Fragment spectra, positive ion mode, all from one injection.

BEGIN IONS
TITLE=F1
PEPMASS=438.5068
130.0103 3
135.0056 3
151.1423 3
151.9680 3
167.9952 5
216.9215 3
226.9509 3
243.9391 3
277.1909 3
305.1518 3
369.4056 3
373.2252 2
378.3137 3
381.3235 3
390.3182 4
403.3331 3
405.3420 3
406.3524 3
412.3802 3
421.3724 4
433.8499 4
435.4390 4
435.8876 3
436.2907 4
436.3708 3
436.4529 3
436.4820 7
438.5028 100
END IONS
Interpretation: Tentative composition C30H64N+. This scan alone may not settle the call. Elutes at 14.3 min.

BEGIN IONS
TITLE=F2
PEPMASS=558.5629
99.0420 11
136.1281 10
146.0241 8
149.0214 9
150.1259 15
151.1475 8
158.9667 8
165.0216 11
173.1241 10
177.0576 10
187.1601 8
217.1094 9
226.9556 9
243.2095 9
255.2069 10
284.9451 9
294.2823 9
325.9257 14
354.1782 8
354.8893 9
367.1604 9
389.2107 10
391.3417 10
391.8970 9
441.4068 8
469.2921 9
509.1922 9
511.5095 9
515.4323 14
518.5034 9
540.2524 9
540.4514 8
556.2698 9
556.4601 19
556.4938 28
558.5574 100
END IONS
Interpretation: Tentative composition C36H73NNaO+. This ion alone may not settle the call. Elutes at 14.3 min.

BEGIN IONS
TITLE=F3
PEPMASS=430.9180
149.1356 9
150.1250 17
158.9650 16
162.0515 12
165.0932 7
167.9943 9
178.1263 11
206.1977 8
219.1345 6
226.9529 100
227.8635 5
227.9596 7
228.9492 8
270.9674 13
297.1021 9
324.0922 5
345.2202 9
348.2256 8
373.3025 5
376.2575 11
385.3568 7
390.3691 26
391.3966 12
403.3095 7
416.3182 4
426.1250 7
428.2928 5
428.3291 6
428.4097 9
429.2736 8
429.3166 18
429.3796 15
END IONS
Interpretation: Reads as inorganic or metal-containing ion. This scan alone may not settle the call. Confidence 0.66. Elutes at 14.2 min.

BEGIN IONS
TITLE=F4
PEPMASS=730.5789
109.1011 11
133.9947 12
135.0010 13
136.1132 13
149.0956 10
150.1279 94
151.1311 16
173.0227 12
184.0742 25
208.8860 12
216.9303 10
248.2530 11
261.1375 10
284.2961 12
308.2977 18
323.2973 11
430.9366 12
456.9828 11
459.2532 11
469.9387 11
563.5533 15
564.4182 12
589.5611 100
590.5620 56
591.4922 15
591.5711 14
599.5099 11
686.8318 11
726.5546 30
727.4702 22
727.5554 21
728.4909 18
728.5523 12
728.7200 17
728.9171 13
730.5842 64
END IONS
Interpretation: Mass differences fit C2H8NO4P to 589.5611. Fragments with one fitting formula: 150.1279 C10H16N+, 136.1132 C9H14N+. No confident formula. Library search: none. Elutes at 14.5 min.

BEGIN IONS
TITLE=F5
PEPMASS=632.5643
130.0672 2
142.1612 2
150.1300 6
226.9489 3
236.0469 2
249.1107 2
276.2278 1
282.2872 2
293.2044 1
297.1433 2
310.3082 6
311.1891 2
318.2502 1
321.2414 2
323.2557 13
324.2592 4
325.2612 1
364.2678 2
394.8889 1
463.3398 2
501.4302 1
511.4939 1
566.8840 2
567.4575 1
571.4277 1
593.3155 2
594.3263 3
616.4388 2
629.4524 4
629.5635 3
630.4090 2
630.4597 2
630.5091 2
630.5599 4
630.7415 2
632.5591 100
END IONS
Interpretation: Tentative composition C38H75NNaO4+. This ion alone may not settle the call. Elutes at 14.2 min.

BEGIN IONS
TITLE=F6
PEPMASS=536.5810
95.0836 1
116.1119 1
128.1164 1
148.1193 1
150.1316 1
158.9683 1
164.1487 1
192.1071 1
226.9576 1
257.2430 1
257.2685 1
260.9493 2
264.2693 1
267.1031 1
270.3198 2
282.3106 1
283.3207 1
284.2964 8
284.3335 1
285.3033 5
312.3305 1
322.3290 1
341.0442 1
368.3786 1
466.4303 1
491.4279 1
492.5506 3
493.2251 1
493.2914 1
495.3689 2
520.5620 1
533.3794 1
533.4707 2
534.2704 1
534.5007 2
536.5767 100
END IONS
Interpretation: Tentative composition C36H74NO+. Elutes at 14.4 min.

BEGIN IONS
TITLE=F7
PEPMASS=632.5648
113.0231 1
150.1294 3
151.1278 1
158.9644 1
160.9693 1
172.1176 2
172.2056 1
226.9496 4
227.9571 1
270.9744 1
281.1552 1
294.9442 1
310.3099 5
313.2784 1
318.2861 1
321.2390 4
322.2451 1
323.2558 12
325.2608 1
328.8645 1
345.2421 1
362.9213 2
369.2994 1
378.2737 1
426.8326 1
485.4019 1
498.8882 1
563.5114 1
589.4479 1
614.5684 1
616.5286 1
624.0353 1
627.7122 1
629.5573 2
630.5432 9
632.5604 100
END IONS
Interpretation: Tentative composition C38H75NNaO4+. This ion alone may not settle the call. Elutes at 14.3 min.

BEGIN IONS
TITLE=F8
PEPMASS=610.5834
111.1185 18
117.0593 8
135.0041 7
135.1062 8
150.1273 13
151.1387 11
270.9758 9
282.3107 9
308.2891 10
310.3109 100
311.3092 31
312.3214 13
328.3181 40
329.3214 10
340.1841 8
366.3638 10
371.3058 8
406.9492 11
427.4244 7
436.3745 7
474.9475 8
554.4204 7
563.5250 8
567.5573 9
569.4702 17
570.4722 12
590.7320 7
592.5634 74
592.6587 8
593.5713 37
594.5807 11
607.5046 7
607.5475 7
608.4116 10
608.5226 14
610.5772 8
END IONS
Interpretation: Ion C38H76NO4+, likely [M+H]+ of C38H75NO4; structure open. Class: Sphingolipids. Confidence 0.75. Elutes at 14.3 min.
Fragment ions: m/z 111.1185 C8H15+ | m/z 150.1273 C10H16N+ | m/z 310.3109 C20H40NO+ | m/z 328.3181 C20H42NO2+ | m/z 592.5634 C38H74NO3+ (loss of H2O) | m/z 610.5772 C38H76NO4+ (precursor)

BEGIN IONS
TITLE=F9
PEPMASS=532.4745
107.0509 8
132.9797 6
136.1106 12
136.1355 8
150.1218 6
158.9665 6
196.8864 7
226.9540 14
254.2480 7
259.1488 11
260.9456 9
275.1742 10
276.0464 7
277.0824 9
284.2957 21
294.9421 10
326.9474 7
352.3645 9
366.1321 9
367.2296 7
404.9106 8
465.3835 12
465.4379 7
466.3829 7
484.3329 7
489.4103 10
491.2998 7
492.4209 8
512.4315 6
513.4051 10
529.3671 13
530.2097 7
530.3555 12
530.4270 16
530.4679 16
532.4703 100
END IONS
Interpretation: Tentative composition C32H63NNaO3+. This ion alone may not settle the call. Elutes at 14.4 min.

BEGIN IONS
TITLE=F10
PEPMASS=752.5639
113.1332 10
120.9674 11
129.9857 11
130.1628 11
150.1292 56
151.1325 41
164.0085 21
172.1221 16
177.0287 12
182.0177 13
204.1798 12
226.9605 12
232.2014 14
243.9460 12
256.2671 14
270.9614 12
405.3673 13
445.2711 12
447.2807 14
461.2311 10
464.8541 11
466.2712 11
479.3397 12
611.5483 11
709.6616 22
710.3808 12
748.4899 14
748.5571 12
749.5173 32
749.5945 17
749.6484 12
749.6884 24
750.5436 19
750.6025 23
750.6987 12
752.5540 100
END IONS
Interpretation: Tentative composition C41H80NNaO7P+. This ion alone may not settle the call. Elutes at 14.4 min.

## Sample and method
Source given for the study: mixed oral bacterial isolates
Instrument: maXis
Material: biofilm extract
Title: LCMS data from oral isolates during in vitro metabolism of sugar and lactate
